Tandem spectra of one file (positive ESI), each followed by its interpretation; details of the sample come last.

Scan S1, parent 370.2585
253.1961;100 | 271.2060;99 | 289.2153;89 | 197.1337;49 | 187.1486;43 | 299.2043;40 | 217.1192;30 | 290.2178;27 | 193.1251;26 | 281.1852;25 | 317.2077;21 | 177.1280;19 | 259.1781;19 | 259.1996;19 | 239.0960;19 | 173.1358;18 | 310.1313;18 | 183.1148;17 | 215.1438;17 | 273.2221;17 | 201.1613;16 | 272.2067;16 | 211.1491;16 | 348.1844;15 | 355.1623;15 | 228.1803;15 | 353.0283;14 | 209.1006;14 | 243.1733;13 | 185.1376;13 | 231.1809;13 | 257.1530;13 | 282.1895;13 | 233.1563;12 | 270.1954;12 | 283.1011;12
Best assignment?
Peaks explained: 289.2153 C19H29O2+, 271.2060 C19H27O+. Ion formula C20H36NO5+; adduct and structure open. It comes off at 4.8 min.

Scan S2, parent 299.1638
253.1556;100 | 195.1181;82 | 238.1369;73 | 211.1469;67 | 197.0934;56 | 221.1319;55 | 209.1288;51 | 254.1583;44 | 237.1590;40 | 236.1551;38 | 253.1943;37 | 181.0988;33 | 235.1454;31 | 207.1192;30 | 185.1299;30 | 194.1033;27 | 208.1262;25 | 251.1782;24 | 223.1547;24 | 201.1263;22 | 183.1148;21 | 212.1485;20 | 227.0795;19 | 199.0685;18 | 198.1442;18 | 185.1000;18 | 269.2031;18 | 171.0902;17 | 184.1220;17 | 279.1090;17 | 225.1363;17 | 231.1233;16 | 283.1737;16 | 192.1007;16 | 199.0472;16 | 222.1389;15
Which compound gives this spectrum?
Assigned ions: 221.1319 C17H17+, 201.1263 C14H17O+. Ion formula C19H23O3+; adduct and structure open. Possibly formed in the source. Much of the strong signal is not assigned to this ion. It comes off at 4.9 min.

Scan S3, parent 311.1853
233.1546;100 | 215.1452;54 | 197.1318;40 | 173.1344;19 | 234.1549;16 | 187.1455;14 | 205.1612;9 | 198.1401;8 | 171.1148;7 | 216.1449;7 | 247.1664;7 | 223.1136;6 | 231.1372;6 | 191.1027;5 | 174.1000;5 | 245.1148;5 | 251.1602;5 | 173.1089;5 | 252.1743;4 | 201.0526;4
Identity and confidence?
Fragment formulas: 231.1372 C15H19O2+, 197.1318 C15H17+. C17H27O5+; most likely C17H26O5 as [M+H]+. No structure assigned. It comes off at 4.8 min.

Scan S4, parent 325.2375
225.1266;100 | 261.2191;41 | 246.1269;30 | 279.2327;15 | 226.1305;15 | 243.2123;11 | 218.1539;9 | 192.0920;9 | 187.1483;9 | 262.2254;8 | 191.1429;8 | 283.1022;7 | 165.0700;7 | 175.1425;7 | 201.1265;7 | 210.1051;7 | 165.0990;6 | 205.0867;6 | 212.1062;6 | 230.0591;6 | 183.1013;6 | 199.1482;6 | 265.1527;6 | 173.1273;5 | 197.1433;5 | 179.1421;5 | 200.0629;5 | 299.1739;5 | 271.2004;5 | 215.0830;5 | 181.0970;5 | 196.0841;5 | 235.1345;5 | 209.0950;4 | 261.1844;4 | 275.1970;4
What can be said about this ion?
Mass differences fit CH2O2 to 279.2327. Ion formula probably C19H33O4+. A better scan would help confirm this. Much of the strong signal is not assigned to this ion. It comes off at 5.1 min.

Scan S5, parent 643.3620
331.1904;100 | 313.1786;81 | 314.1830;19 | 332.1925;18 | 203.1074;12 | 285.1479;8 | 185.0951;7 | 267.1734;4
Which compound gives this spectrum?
Ion formula probably C40H51O7+. Another ion of the same compound would help confirm this. It comes off at 4.9 min.

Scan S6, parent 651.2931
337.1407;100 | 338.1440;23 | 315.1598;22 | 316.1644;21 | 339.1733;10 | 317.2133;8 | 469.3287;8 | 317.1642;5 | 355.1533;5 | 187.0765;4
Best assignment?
Ion formula probably C38H44NaO8+. A better scan would help confirm this. It comes off at 5.0 min.

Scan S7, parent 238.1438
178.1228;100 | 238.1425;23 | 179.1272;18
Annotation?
Mass differences fit C2H4O2 to 178.1228. Ion formula probably C13H20NO3+. It comes off at 4.9 min.

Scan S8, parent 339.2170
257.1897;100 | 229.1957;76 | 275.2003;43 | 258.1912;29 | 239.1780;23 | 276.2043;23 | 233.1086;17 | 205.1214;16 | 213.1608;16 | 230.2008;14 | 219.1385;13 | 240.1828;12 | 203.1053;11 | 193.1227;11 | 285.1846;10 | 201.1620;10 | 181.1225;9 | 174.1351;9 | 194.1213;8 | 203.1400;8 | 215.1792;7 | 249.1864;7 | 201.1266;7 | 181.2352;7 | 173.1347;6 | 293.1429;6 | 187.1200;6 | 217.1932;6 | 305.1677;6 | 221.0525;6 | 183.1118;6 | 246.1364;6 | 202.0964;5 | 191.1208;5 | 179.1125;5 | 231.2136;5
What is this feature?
Mass differences fit 3 H2O to 285.1846, CH2O2 + H2O to 275.2003. Assigned ions: 257.1897 C18H25O+, 229.1957 C17H25+. Ion formula probably C19H31O5+. It comes off at 4.9 min.

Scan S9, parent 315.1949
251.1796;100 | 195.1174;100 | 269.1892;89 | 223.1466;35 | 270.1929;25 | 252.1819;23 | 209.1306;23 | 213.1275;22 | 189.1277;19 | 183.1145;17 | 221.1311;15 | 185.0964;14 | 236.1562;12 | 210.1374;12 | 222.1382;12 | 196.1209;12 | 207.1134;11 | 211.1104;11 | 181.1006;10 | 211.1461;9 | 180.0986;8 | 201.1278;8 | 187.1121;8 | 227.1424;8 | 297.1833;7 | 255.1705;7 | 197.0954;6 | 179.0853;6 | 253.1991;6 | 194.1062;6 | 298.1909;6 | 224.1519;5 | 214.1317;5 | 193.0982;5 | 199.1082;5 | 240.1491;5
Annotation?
Mass differences fit CH2O2 to 269.1892, CH2O2 + H2O to 251.1796. Main product ions: 269.1892 C19H25O+, 251.1796 C19H23+, 213.1275 C15H17O+, 195.1174 C15H15+. C20H27O3+; most likely C20H26O3 as [M+H]+. No structure assigned. Likely class: Prenol lipids. It comes off at 4.9 min.

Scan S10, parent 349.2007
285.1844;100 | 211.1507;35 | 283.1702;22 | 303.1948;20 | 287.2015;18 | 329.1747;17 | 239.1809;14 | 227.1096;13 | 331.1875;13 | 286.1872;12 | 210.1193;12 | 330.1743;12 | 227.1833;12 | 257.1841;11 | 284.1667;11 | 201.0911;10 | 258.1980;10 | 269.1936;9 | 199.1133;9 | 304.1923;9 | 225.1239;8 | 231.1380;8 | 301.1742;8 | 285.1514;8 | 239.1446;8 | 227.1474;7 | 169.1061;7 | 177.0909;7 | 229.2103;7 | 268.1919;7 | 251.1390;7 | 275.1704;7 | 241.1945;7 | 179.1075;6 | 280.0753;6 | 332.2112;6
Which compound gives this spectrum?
Mass differences fit CH2O2 to 303.1948, CH2O2 + H2O to 285.1844. C20H29O5+; most likely C20H28O5 as [M+H]+. No structure assigned. It comes off at 5.1 min.

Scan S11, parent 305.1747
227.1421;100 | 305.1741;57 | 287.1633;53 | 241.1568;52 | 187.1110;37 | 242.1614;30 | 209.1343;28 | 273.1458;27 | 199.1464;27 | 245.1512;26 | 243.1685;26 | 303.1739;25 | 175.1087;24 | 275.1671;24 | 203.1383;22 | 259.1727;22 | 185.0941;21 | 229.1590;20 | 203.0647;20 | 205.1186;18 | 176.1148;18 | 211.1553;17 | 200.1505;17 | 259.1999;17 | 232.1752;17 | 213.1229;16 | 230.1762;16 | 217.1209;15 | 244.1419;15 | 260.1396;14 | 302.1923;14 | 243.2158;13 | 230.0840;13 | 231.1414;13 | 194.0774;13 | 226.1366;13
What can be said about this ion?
Mass differences fit H2O to 287.1633. Ion formula probably C18H25O4+. It comes off at 4.8 min.

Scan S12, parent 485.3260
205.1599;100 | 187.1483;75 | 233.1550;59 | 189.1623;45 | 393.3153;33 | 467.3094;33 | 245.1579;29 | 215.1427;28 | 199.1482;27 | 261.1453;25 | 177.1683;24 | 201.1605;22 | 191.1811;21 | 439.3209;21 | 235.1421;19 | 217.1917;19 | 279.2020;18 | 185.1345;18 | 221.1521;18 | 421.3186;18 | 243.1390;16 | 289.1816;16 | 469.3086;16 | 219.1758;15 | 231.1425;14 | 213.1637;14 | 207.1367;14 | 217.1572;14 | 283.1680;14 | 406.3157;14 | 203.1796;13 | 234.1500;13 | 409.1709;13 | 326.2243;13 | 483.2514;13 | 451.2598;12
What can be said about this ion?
Mass differences fit CH2O2 to 439.3209. Peaks explained: 393.3153 C28H41O+, 215.1427 C15H19O+, 199.1482 C15H19+, 187.1483 C14H19+. Ion formula C30H45O5+; adduct and structure open. It comes off at 4.9 min.

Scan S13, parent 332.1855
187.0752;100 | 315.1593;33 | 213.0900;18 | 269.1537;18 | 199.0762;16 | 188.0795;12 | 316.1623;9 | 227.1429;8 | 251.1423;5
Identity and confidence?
Mass differences fit NH3 to 315.1593. Fragment formulas: 315.1593 C19H23O4+, 213.0900 C14H13O2+, 187.0752 C12H11O2+. C19H26NO4+; most likely C19H22O4 as [M+NH4]+. No structure assigned. It comes off at 5.0 min.
Ranked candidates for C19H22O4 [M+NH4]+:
CC(=O)c1ccc2c(c1)C(=O)CC1C(C)(C(=O)O)CCCC21C (0.47)
other (0.53)

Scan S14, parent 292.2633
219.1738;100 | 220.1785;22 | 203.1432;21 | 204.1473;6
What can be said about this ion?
Tentative formulas, best first: C19H34NO+ (26% of fragment height). It comes off at 4.9 min.

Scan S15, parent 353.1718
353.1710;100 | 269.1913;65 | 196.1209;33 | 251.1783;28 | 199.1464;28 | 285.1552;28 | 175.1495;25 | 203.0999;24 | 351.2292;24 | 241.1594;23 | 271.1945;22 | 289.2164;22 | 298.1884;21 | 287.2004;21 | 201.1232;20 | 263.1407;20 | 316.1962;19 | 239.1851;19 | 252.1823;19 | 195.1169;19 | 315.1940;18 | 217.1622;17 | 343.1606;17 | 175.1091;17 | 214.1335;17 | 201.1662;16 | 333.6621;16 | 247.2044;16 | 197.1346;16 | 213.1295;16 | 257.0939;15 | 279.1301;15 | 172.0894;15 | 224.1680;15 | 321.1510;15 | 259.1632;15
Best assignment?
Main product ions: 263.1407 C17H20NaO+, 251.1783 C19H23+, 241.1594 C17H21O+. Ion formula probably C20H26NaO4+. Much of the strong signal is not assigned to this ion. It comes off at 4.9 min.

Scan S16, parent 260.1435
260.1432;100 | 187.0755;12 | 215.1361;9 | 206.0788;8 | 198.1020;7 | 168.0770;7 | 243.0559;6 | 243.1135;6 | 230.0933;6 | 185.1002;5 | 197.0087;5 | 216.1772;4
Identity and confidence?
Ion formula C19H18N+; adduct and structure open. A better scan would help confirm this. It comes off at 5.0 min.

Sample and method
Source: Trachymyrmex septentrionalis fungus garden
MS platform: maXis
Method: C18 reversed phase, ESI, maXis Q-TOF
Material: fungus garden
Extract: dichloromethane/methanol
Study: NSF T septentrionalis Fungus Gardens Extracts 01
